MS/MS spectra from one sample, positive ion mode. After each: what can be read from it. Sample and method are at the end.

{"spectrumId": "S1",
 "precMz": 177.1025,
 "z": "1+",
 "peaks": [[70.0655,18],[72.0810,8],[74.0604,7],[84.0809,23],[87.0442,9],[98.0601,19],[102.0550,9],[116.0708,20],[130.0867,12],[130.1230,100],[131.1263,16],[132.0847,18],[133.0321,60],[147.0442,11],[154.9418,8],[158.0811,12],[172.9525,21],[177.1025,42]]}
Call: Tentative composition C10H13N2O+. This ion alone may not settle the call. Much of the strong signal is not assigned to this ion. Observed at 21 s.

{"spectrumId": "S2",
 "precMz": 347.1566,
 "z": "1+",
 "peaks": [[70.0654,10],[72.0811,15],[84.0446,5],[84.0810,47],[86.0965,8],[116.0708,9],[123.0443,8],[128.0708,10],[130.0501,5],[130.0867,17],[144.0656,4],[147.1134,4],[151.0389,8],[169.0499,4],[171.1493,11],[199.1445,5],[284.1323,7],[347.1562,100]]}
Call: Ranked ion formulas (unconfirmed): C13H23N4O7+ 0.27. Low-mass fragments fit 171.1493 C9H19N2O+, 169.0499 C8H9O4+, 147.1134 C6H15N2O2+, 144.0656 C6H10NO3+, 130.0867 C6H12NO2+, 130.0501 C5H8NO3+, 128.0708 C6H10NO2+, 123.0443 C7H7O2+, 116.0708 C5H10NO2+, 86.0965 C5H12N+, 84.0810 C5H10N+, 84.0446 C4H6NO+, 72.0811 C4H10N+, 70.0654 C4H8N+. Observed at 24 s.

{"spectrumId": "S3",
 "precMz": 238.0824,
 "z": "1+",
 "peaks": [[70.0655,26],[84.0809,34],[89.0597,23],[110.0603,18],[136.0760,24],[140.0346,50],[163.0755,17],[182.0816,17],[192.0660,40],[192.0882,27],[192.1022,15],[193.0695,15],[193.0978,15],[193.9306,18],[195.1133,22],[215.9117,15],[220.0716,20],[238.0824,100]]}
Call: Ion C10H12N3O4+, likely [M+H]+ of C10H11N3O4; structure open. Observed at 27 s.

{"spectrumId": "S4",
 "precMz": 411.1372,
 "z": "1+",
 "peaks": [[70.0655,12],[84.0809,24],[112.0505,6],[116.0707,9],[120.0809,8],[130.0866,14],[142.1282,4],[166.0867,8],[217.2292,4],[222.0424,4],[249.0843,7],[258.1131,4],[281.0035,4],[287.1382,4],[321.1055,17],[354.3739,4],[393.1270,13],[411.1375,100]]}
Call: Mass differences fit H2O to 393.1270, C6H10O5 to 249.0843. Low-mass fragments fit 166.0867 C9H12NO2+, 130.0866 C6H12NO2+, 120.0809 C8H10N+, 116.0707 C5H10NO2+, 112.0505 C4H6N3O+, 84.0809 C5H10N+, 70.0655 C4H8N+. Observed at 31 s.

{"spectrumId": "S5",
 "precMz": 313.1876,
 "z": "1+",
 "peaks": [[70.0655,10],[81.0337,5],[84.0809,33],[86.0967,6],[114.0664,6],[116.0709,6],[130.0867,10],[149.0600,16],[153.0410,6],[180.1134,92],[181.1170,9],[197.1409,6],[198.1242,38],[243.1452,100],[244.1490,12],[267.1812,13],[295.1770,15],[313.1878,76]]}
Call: Ion C14H25N4O4+, likely [M+H]+ of C14H24N4O4; structure open. Observed at 34 s.
Peak formulas, by exact mass: 70.0655 C4H8N+; 81.0337 C5H5O+; 84.0809 C5H10N+; 86.0967 C5H12N+; 114.0664 C4H8N3O+ (loss of C10H17NO3); 116.0709 C5H10NO2+ (loss of C9H15N3O2); 130.0867 C6H12NO2+ (loss of C8H13N3O2); 149.0600 C9H9O2+ (loss of C5H16N4O2); 153.0410 C5H5N4O2+ (loss of C9H20O2); 180.1134 C9H14N3O+ (loss of C5H11NO3); 197.1409 C9H17N4O+ (loss of C5H8O3); 198.1242 C9H16N3O2+ (loss of C5H9NO2); 243.1452 C10H19N4O3+ (loss of C4H6O); 267.1812 C13H23N4O2+ (loss of CH2O2); 295.1770 C14H23N4O3+ (loss of H2O); 313.1878 C14H25N4O4+ precursor

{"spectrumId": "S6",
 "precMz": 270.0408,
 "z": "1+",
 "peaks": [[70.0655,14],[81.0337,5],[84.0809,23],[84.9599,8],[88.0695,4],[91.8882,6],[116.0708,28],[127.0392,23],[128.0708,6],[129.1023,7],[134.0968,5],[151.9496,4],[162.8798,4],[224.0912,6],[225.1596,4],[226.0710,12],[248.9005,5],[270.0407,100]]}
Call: Ion C9H13NNaO5S+, likely [M+Na]+ of C9H13NO5S; structure open. This ion alone may not settle the call. Observed at 37 s.
Peak formulas, by exact mass: 70.0655 C4H8N+ (loss of C5H5NaO5S); 81.0337 C5H5O+ (loss of C4H8NNaO4S); 84.0809 C5H10N+ (loss of C4H3NaO5S); 116.0708 C5H10NO2+ (loss of C4H3NaO3S); 127.0392 C6H7O3+ (loss of C3H6NNaO2S); 128.0708 C6H10NO2+ (loss of C3H3NaO3S); 134.0968 C9H12N+ (loss of HNaO5S); 270.0407 C9H13NNaO5S+ precursor

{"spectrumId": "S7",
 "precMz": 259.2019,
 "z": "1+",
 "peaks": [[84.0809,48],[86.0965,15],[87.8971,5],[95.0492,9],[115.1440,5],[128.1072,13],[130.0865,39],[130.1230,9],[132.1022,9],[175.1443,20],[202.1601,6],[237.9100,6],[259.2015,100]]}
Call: Ion C13H27N2O3+, likely [M+H]+ of C13H26N2O3; structure open. Observed at 49 s.
Chance of each structure for C13H26N2O3 [M+H]+: 6-(dimethylamino)-2-(pentanoylamino)hexanoic acid, CCCCC(=O)NC(CCCCN(C)C)C(=O)O: 28%; something else: 72%
Peak formulas, by exact mass: 84.0809 C5H10N+ (loss of C8H17NO3); 86.0965 C5H12N+ (loss of C8H15NO3); 95.0492 C6H7O+ (loss of C7H20N2O2); 128.1072 C7H14NO+ (loss of C6H13NO2); 130.0865 C6H12NO2+ (loss of C7H15NO); 130.1230 C7H16NO+ (loss of C6H11NO2); 132.1022 C6H14NO2+ (loss of C7H13NO); 175.1443 C8H19N2O2+ (loss of C5H8O); 259.2015 C13H27N2O3+ precursor

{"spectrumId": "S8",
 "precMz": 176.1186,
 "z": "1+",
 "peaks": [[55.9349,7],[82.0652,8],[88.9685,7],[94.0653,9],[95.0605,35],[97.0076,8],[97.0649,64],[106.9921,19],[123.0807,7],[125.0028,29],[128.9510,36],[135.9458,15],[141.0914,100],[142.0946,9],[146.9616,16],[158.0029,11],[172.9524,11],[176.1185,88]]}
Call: Tentative composition C10H14N3+. This spectrum alone may not be enough to confirm it. Much of the strong signal is not assigned to this ion. Observed at 75 s.

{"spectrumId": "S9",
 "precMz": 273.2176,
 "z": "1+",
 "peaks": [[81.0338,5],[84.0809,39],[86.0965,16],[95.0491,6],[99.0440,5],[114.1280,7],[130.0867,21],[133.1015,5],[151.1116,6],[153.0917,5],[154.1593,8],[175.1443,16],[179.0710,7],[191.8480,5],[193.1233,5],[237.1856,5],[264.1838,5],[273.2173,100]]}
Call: Tentatively Lys-C8:0, CCCCCCCC(=O)NC(CCCCN)C(=O)O or a related isomer (C14H28N2O3, [M+H]+). Observed at 132 s.
Chance of each structure for C14H28N2O3 [M+H]+: Lys-C8:0, CCCCCCCC(=O)NC(CCCCN)C(=O)O: 25%; something else: 75%
Peak formulas, by exact mass: 81.0338 C5H5O+ (loss of C9H24N2O2); 84.0809 C5H10N+ (loss of C9H19NO3); 86.0965 C5H12N+ (loss of C9H17NO3); 95.0491 C6H7O+ (loss of C8H22N2O2); 99.0440 C5H7O2+ (loss of C9H22N2O); 114.1280 C7H16N+ (loss of C7H13NO3); 130.0867 C6H12NO2+ (loss of C8H17NO); 133.1015 C10H13+ (loss of C4H16N2O3); 154.1593 C10H20N+ (loss of C4H9NO3); 175.1443 C8H19N2O2+ (loss of C6H10O); 273.2173 C14H29N2O3+ precursor

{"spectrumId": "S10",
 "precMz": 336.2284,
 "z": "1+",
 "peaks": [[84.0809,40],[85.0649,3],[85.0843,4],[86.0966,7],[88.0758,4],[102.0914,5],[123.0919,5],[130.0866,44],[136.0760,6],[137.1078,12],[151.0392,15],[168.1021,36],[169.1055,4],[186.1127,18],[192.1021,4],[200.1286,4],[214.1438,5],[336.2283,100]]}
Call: Ion C18H30N3O3+, likely [M+H]+ of C18H29N3O3; structure open. A better scan would help confirm this. Observed at 134 s.
Chance of each structure for C18H29N3O3 [M+H]+: CC(=O)NCCCCNCCCNC(=O)CCc1ccc(O)cc1 (in silico): 16%; something else: 84%
Peak formulas, by exact mass: 84.0809 C5H10N+; 85.0649 C5H9O+; 86.0966 C5H12N+; 88.0758 C4H10NO+; 102.0914 C5H12NO+; 123.0919 C7H11N2+; 130.0866 C6H12NO2+; 136.0760 C8H10NO+; 137.1078 C8H13N2+ (loss of C10H17NO3); 151.0392 C8H7O3+ (loss of C10H23N3); 168.1021 C9H14NO2+ (loss of C9H16N2O); 186.1127 C9H16NO3+ (loss of C9H14N2); 192.1021 C11H14NO2+ (loss of C7H16N2O); 200.1286 C10H18NO3+ (loss of C8H12N2); 214.1438 C11H20NO3+ (loss of C7H10N2); 336.2283 C18H30N3O3+ precursor

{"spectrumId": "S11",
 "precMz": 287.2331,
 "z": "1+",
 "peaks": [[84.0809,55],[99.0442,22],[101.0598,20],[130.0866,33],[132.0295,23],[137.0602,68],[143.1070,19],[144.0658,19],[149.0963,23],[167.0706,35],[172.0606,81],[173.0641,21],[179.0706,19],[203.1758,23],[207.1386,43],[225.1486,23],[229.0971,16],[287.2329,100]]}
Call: Low-mass fragments fit 144.0658 C6H10NO3+, 143.1070 C8H15O2+, 130.0866 C6H12NO2+, 101.0598 C5H9O2+, 99.0442 C5H7O2+, 84.0809 C5H10N+. Observed at 147 s.

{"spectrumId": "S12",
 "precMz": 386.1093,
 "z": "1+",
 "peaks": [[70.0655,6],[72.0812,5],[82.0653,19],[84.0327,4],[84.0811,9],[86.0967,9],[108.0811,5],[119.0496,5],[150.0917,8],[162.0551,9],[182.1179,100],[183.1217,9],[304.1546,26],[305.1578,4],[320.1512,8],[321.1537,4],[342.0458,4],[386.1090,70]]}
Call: Ranked ion formulas (unconfirmed): C17H24NO5S2+ 0.75; C16H20NO10+ 0.09. Top candidate: [M+H]+ of C17H23NO5S2. Assuming C17H24NO5S2+: fragments: 304.1546 C17H22NO4+, 182.1179 C10H16NO2+, 162.0551 C9H8NO2+, 150.0917 C9H12NO+, 119.0496 C8H7O+, 108.0811 C7H10N+, 86.0967 C5H12N+, 84.0811 C5H10N+, 82.0653 C5H8N+, 72.0812 C4H10N+, 70.0655 C4H8N+. Observed at 150 s.

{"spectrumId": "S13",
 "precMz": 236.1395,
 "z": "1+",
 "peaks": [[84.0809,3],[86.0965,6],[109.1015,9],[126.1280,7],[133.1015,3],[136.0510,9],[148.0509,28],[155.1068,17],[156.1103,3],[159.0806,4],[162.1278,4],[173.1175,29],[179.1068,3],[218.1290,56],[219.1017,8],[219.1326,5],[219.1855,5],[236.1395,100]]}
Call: [M+H]+ of C12H17N3O2, probably 3,N4-Hydroxy-epoxyoctenal-cytosine, CCCCCC(O)c1cnc2cc[nH]c(=O)n12. Observed at 169 s.
Chance of each structure for C12H17N3O2 [M+H]+: 3,N4-Hydroxy-epoxyoctenal-cytosine, CCCCCC(O)c1cnc2cc[nH]c(=O)n12: 84%; CCC(O)CCCc1c[nH]c2c(=O)[nH]cnc12: 4%; something else: 12%
Peak formulas, by exact mass: 84.0809 C5H10N+ (loss of C7H8N2O2); 86.0965 C5H12N+ (loss of C7H6N2O2); 109.1015 C8H13+ (loss of C4H5N3O2); 126.1280 C8H16N+ (loss of C4H2N2O2); 133.1015 C10H13+ (loss of C2H5N3O2); 136.0510 C6H6N3O+ (piece *c1cnc2cc[nH]c(=O)n12); 148.0509 C7H6N3O+ (loss of C5H12O); 155.1068 C9H15O2+ (loss of C3H3N3); 159.0806 C11H11O+ (loss of CH7N3O); 162.1278 C11H16N+ (loss of CH2N2O2); 179.1068 C11H15O2+ (loss of CH3N3); 218.1290 C12H16N3O+ (loss of H2O); 236.1395 C12H18N3O2+ precursor

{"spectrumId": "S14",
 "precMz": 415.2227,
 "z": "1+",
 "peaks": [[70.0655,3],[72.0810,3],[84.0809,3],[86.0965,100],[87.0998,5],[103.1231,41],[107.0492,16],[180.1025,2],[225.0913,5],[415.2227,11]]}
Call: Ranked ion formulas (unconfirmed): C23H31N2O5+ 0.65. Top candidate: [M+H]+ of C23H30N2O5. Assuming C23H31N2O5+: peaks explained: 225.0913 C15H13O2+, 107.0492 C7H7O+, 103.1231 C5H15N2+, 86.0965 C5H12N+. Observed at 171 s.

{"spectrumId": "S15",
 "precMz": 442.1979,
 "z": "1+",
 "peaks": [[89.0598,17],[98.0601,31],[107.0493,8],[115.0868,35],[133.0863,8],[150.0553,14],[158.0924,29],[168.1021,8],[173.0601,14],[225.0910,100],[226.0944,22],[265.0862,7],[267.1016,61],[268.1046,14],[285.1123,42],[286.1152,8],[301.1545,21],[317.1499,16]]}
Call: Tentative composition C23H28N3O6+. Observed at 184 s.
Peak formulas, by exact mass: 98.0601 C5H8NO+; 107.0493 C7H7O+; 115.0868 C5H11N2O+; 150.0553 C8H8NO2+; 158.0924 C6H12N3O2+; 168.1021 C9H14NO2+; 173.0601 C11H9O2+; 225.0910 C15H13O2+; 265.0862 C17H13O3+ (loss of C6H15N3O3); 267.1016 C17H15O3+ (loss of C6H13N3O3); 285.1123 C17H17O4+ (loss of C6H11N3O2); 301.1545 C17H21N2O3+ (loss of C6H7NO3); 317.1499 C17H21N2O4+ (loss of C6H7NO2)

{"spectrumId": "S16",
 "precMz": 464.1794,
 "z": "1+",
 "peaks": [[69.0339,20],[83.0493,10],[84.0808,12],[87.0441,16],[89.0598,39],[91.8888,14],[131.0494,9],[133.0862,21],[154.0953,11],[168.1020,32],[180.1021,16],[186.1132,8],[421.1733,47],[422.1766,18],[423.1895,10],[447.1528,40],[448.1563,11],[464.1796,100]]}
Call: Ranked ion formulas (unconfirmed): C23H27N3NaO6+ 0.68; C20H31KN3O7+ 0.12. Top candidate: [M+Na]+ of C23H27N3O6. Assuming C23H27N3NaO6+: fragments: 447.1528 C23H24N2NaO6+, 421.1733 C22H26N2NaO5+, 186.1132 C9H16NO3+, 180.1021 C10H14NO2+, 168.1020 C9H14NO2+, 154.0953 C5H13N3NaO+, 131.0494 C9H7O+, 87.0441 C4H7O2+, 84.0808 C5H10N+, 83.0493 C5H7O+, 69.0339 C4H5O+. Mass differences fit NH3 to 447.1528, HNCO to 421.1733. Observed at 185 s.

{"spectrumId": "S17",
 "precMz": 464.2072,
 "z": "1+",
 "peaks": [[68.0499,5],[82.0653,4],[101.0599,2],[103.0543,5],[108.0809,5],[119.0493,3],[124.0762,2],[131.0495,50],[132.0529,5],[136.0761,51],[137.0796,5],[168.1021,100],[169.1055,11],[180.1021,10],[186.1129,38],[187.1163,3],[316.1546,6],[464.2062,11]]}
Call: Ranked ion formulas (unconfirmed): C27H30NO6+ 0.79. Assuming C27H30NO6+: fragments: 316.1546 C18H22NO4+, 186.1129 C9H16NO3+, 180.1021 C10H14NO2+, 168.1021 C9H14NO2+, 136.0761 C8H10NO+, 131.0495 C9H7O+, 108.0809 C7H10N+, 103.0543 C8H7+, 68.0499 C4H6N+. Observed at 197 s.

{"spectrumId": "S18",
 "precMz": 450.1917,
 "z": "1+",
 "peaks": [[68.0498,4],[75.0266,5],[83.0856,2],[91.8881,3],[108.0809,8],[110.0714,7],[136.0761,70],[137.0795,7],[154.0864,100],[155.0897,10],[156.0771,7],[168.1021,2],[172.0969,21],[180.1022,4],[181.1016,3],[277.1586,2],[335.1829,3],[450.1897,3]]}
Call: Ranked ion formulas (unconfirmed): C18H32N3O8S+ 0.15. Low-mass fragments fit 172.0969 C8H14NO3+, 156.0771 C6H10N3O2+, 154.0864 C8H12NO2+, 136.0761 C8H10NO+, 110.0714 C5H8N3+, 108.0809 C7H10N+. Observed at 212 s.

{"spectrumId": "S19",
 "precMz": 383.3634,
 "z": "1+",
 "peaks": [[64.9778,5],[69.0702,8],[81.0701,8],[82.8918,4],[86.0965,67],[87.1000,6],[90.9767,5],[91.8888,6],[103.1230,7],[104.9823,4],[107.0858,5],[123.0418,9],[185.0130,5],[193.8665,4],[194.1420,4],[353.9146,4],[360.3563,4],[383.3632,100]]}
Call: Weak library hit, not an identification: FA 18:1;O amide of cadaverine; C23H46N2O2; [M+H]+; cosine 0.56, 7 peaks. Ranked ion formulas (unconfirmed): C23H47N2O2+ 0.31. Low-mass fragments fit 107.0858 C8H11+, 103.1230 C5H15N2+, 86.0965 C5H12N+, 81.0701 C6H9+, 69.0702 C5H9+. Observed at 277 s.

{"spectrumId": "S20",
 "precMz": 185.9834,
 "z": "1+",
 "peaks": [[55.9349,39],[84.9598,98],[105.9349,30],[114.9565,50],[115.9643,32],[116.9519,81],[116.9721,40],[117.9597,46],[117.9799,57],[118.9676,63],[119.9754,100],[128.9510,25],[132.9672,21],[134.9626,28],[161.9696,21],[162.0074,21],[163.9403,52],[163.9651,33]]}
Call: Reads as inorganic or metal-containing ion. Observed at 507 s.
